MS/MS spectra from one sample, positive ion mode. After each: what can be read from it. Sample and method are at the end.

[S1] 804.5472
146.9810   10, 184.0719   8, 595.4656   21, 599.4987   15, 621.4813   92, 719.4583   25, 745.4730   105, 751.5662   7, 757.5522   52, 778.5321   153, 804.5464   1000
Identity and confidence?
Ion C44H80NNaO8P+, likely [M+Na]+ of C44H80NO8P; structure open. Likely class: Glycerophospholipids. It comes off at 369 s.
Fragment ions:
  146.9810: C2H5NaO4P+
  719.4583: C39H69NaO8P+ loss of C5H11N
  745.4730: C41H71NaO8P+ loss of C3H9N
  751.5662: C44H80O7P+ loss of NNaO
  804.5464: precursor

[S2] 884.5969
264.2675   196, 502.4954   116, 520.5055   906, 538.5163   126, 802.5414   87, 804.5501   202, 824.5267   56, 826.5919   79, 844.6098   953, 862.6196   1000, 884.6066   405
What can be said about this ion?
Ion formula probably C46H87NNaO13+. It comes off at 356 s.
Fragment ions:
  538.5163: C34H68NO3+
  804.5501: C42H78NO13+ loss of C4H9Na
  884.6066: precursor

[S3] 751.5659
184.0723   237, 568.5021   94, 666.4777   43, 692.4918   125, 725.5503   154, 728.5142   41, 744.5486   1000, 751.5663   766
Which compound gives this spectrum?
Composition C41H81N2NaO6P+; not identified further. It comes off at 368 s.

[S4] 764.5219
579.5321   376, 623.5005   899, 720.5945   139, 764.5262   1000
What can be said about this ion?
Composition C43H75NO8P+; not identified further. This scan alone may not settle the call. It comes off at 378 s.

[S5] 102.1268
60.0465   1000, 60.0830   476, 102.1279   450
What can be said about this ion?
Ion formula probably C6H16N+. Some main peaks are unassigned, so the spectrum may be mixed. It comes off at 357 s.

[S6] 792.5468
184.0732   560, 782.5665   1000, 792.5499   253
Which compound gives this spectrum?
Ion formula probably C45H79NO8P+. Some main peaks are unassigned, so the spectrum may be mixed. It comes off at 364 s.

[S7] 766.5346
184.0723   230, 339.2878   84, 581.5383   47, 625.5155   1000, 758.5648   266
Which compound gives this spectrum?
Composition C43H77NO8P+; not identified further. It comes off at 394 s.

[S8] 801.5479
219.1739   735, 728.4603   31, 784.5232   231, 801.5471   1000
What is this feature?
Tentatively Irganox 3114, CC(C)(C)c1cc(Cn2c(=O)n(Cc3cc(C(C)(C)C)c(O)c(C(C)(C)C)c3)c(=O)n(Cc3cc(C(C)(C)C)c(O)c(C(C)(C)C)c3)c2=O)cc(C(C)(C)C)c1O (C48H69N3O6, [M+NH4]+). Likely class: Benzene and substituted derivatives. It comes off at 346 s.
Fragment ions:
  219.1739: C15H23O+
  728.4603: C44H62N3O6+ loss of C4H11N
  784.5232: C48H70N3O6+ loss of NH3
  801.5471: precursor
Possible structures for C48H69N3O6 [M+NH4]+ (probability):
  Irganox 3114, CC(C)(C)c1cc(Cn2c(=O)n(Cc3cc(C(C)(C)C)c(O)c(C(C)(C)C)c3)c(=O)n(Cc3cc(C(C)(C)C)c(O)c(C(C)(C)C)c3)c2=O)cc(C(C)(C)C)c1O, p=66%
  other, p=34%

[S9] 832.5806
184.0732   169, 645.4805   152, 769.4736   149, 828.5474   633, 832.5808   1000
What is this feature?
Ion formula probably C48H83NO8P+. It comes off at 375 s.

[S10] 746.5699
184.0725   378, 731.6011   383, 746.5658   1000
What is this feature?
Ion formula probably C41H81NO8P+. It comes off at 392 s.

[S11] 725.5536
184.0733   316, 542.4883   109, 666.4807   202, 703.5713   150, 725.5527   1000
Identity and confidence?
Probably SM 36:4;O2, C41H77N2O6P, as [M+H]+. It comes off at 357 s.
Fragment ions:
  184.0733: C5H15NO4P+
  666.4807: C38H69NO6P+ loss of C3H9N
  725.5527: precursor

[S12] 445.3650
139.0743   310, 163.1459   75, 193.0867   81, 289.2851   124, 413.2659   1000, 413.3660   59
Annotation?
Composition C29H49O3+; not identified further. This scan alone may not settle the call. Some main peaks are unassigned, so the spectrum may be mixed. It comes off at 357 s.

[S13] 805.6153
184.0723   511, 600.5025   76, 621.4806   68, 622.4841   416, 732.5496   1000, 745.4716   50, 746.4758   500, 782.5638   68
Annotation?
Tentatively the lipid SM 42:6;O2 (C47H85N2O6P, [M+H]+). This scan alone may not settle the call. It comes off at 372 s.
Fragment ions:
  184.0723: C5H15NO4P+

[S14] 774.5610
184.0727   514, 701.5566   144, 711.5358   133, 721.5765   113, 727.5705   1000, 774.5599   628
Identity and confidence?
Ion formula probably C42H81NO9P+. It comes off at 340 s.

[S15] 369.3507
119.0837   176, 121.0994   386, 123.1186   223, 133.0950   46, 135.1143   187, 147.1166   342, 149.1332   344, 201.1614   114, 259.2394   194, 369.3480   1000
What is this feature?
Composition C27H45+; not identified further. This scan alone may not settle the call. It comes off at 362 s.

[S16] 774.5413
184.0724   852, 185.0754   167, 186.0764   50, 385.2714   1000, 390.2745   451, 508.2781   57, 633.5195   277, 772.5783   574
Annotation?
Ion formula probably C45H77NO7P+. Likely class: Glycerophospholipids. It comes off at 405 s.
Fragment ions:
  184.0724: C5H15NO4P+
  390.2745: C20H41NO4P+
  508.2781: C27H43NO6P+

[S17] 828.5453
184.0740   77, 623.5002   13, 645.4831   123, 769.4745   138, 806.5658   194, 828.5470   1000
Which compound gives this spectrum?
Ion formula probably C46H80NNaO8P+. Likely class: Glycerophospholipids. It comes off at 374 s.
Fragment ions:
  769.4745: C43H71NaO8P+ loss of C3H9N
  828.5470: precursor

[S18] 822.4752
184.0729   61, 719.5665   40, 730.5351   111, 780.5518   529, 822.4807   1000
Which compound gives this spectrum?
Ion formula probably C48H69KN3O6+. This ion alone may not settle the call. It comes off at 342 s.

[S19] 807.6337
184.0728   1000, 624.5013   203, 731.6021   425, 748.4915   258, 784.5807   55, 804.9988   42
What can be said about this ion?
Tentatively the lipid SM 42:5;O2 (C47H87N2O6P, [M+H]+). It comes off at 402 s.
Fragment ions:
  184.0728: C5H15NO4P+
  731.6021: C41H84N2O6P+ loss of C6H4

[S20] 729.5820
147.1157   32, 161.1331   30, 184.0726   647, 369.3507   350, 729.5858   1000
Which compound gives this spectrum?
Tentatively the lipid SM 36:2;O2 (C41H81N2O6P, [M+H]+). This scan alone may not settle the call. It comes off at 362 s.
Fragment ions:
  147.1157: C11H15+
  161.1331: C12H17+
  184.0726: C5H15NO4P+
  369.3507: C27H45+
  729.5858: precursor

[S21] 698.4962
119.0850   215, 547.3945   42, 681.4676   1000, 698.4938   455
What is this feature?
Ion formula probably C42H68NO7+. It comes off at 371 s.
Fragment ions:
  119.0850: C9H11+
  547.3945: C33H55O6+
  681.4676: C42H65O7+ loss of NH3
  698.4938: precursor
Possible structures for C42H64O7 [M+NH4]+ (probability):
  CCCCCCCCCCCCCCCCCC(=O)OCC(O)C1OC(c2ccc(C)c(C)c2)OC2COC(c3ccc(C)c(C)c3)OC21, p=14%
  other, p=86%

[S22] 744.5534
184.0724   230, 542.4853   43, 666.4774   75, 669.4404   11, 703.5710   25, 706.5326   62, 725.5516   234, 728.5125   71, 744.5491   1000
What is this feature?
Composition C41H79NO8P+; not identified further. It comes off at 368 s.

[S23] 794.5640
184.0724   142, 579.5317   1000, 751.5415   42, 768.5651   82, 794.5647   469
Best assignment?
Ion formula probably C45H81NO8P+. It comes off at 379 s.
Fragment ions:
  184.0724: C5H15NO4P+
  579.5317: C37H71O4+
  794.5647: precursor

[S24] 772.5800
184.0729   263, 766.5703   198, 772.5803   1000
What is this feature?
Ion formula probably C43H83NO8P+. It comes off at 404 s.
Fragment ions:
  184.0729: C5H15NO4P+
  772.5803: precursor

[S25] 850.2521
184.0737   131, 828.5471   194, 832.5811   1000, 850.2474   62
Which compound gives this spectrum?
Reads as siloxane background ion. This scan alone may not settle the call. It comes off at 375 s.

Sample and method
Sample origin: Homo sapiens
Study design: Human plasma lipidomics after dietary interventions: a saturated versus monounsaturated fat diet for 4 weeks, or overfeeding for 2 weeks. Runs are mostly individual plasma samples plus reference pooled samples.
Material: plasma
Title: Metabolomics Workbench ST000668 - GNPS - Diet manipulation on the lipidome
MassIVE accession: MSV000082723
